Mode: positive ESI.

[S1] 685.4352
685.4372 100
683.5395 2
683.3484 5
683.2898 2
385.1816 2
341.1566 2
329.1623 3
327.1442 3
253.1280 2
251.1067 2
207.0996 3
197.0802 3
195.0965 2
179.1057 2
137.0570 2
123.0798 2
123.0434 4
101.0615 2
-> Ion formula C42H63NaO4P+; adduct and structure open. This ion alone may not settle the call. Retention 510 s.

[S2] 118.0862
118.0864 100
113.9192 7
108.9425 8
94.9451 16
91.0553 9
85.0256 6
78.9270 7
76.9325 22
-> Tentative composition C5H12NO2+. Retention 513 s.

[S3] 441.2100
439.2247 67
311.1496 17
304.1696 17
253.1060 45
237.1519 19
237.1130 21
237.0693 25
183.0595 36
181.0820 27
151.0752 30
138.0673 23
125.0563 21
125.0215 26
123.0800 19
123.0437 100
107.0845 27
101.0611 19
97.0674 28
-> Tentative composition C20H34NaO9+. The call may need more than this one scan. Retention 531 s.

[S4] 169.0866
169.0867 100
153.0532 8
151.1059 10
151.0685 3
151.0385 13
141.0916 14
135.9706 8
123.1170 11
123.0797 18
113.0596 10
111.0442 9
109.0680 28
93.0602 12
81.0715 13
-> Tentative composition C9H13O3+. Retention 535 s.

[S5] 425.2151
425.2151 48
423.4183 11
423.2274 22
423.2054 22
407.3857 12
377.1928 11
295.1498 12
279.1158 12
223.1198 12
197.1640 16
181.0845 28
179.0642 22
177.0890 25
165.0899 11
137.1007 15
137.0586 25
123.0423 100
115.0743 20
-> Tentative composition C20H34NaO8+. The call may need more than this one scan. Retention 505 s.

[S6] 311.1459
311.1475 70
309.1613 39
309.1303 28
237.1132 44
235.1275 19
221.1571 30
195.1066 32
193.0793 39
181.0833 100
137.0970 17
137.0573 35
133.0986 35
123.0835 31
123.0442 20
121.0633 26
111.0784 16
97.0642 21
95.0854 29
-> Tentative composition C14H24NaO6+. This scan alone may not settle the call. Retention 533 s.

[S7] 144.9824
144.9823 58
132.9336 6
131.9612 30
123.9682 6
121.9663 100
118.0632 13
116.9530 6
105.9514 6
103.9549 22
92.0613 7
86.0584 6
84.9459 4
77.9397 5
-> Likely inorganic or metal-containing ion. Confidence 0.80. Retention 511 s.

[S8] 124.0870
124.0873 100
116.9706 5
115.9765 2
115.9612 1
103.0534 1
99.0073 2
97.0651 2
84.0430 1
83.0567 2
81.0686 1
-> Tentative composition C6H10N3+. Retention 514 s.

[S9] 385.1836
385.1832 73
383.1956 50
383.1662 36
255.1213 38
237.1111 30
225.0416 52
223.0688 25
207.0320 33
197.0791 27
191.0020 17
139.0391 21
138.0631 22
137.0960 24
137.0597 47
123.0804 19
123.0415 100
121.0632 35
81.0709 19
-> Likely siloxane background ion. This scan alone may not settle the call. Confidence 0.93. Retention 524 s.

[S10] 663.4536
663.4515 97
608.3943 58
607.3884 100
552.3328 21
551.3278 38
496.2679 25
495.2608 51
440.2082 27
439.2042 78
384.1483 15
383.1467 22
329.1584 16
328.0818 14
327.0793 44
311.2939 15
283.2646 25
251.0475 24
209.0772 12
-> [M+H]+ of C42H63O4P; a weak lead is Tris(2,4-di-tert-butylphenyl)phosphate, CC(C)(C)c1ccc(OP(=O)(Oc2ccc(C(C)(C)C)cc2C(C)(C)C)Oc2ccc(C(C)(C)C)cc2C(C)(C)C)c(C(C)(C)C)c1 or something close to it. Likely class: Organic phosphoric acids and derivatives. Confidence 0.57. Retention 508 s.
Assigned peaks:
  251.0475 C12H12O4P+
  384.1483 C22H25O4P+•
  439.2042 C26H32O4P+
  551.3278 C34H48O4P+
  607.3884 C38H56O4P+ (loss of C4H8)
  663.4515 C42H64O4P+ precursor
Possible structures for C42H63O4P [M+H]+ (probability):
  Tris(2,4-di-tert-butylphenyl)phosphate, CC(C)(C)c1ccc(OP(=O)(Oc2ccc(C(C)(C)C)cc2C(C)(C)C)Oc2ccc(C(C)(C)C)cc2C(C)(C)C)c(C(C)(C)C)c1 (40%)
  tris(2,6-ditert-butylphenyl) phosphate, CC(C)(C)c1cccc(C(C)(C)C)c1OP(=O)(Oc1c(C(C)(C)C)cccc1C(C)(C)C)Oc1c(C(C)(C)C)cccc1C(C)(C)C (4%)
  none of these (56%)

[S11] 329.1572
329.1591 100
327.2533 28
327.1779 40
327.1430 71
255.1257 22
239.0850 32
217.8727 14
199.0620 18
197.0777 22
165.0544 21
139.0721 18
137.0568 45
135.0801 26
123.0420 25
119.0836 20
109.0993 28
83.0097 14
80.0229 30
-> Tentative composition C14H26NaO7+. This ion alone may not settle the call. Retention 532 s.

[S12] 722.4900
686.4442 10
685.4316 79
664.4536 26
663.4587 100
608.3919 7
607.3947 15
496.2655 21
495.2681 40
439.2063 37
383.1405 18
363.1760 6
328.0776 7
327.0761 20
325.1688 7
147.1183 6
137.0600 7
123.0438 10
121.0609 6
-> Tentative composition C44H69NO5P+. Confidence 0.58. Retention 511 s.
Assigned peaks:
  123.0438 C7H7O2+
  137.0600 C8H9O2+
  363.1760 C27H23O+
  383.1405 C22H24O4P+
  439.2063 C26H32O4P+
  495.2681 C30H40O4P+
  663.4587 C42H64O4P+ (loss of C2H5NO)
  664.4536 C41H63NO4P+ (loss of C3H6O)
  686.4442 C44H63O4P+•

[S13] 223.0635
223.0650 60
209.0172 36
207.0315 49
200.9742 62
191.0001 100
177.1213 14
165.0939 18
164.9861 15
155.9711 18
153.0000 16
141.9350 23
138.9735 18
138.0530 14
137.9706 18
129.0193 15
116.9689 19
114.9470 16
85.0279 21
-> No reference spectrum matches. No confident formula. By mass alone: 85.0279 C4H5O2+. Retention 520 s.

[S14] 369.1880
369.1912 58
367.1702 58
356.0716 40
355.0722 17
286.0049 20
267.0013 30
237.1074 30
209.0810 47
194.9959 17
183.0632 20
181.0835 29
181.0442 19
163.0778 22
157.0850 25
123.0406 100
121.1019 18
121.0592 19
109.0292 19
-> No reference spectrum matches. No confident formula. By mass alone: 121.1019 C9H13+, 109.0292 C6H5O2+. Retention 517 s.

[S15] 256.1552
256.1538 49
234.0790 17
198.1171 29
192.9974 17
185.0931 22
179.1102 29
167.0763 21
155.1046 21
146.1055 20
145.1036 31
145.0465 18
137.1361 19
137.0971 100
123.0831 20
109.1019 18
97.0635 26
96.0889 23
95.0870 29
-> Tentative composition C13H22NO4+. Some main peaks are unassigned, so the spectrum may be mixed. Retention 521 s.

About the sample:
Organism: Eggerthella lenta
MS platform: maXis
Preparation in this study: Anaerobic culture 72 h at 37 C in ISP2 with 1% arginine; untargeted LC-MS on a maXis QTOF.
Method: maXis
Strain: 1160AFAAUCSF
Time: 72 h
Medium: ISP2 with 1% arginine
Setting: anaerobic, 37 C
Study: UCSF E lenta cultures of 30 isolates
